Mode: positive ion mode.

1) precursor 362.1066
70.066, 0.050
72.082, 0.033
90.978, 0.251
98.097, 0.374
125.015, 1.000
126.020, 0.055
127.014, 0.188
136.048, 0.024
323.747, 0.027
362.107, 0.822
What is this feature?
Small ions: 98.097 C6H12N+. Tentative formulas, best first: C11H22N3NaO7P+ (score 0.10, explains 95%). Eluted at 10.0 min.

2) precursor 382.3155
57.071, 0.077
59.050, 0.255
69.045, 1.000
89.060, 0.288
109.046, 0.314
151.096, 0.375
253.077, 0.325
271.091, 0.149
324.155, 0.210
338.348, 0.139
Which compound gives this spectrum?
Small ions: 89.060 C4H9O2+, 69.045 C3H5N2+, 59.050 C3H7O+, 57.071 C4H9+. Often a marker: 89.060 (polyethylene glycol unit); isomers are possible. Eluted at 11.7 min.

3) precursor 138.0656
58.030, 1.000 = C2H4NO+ (C4H4N2 lost)
69.046, 0.761 = C3H5N2+ (C3H3NO lost)
81.022, 0.683
95.061, 0.521 = C5H7N2+ (HNCO lost)
96.056, 0.347 = C4H6N3+ (C2H2O lost)
98.048, 0.737
98.072, 0.802
99.056, 0.587 = C4H7N2O+ (C2HN lost)
122.072, 0.410
138.066, 0.286 = precursor
What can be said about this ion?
C6H8N3O+; most likely C6H7N3O as [M+H]+. No structure assigned. (p = 0.72). Eluted at 12.2 min.

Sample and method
Study organism: Law enforcement seizures, Powder
Study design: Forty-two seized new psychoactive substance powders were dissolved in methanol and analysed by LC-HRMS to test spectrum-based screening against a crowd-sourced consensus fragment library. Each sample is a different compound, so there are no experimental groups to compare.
Extract: methanol
Material: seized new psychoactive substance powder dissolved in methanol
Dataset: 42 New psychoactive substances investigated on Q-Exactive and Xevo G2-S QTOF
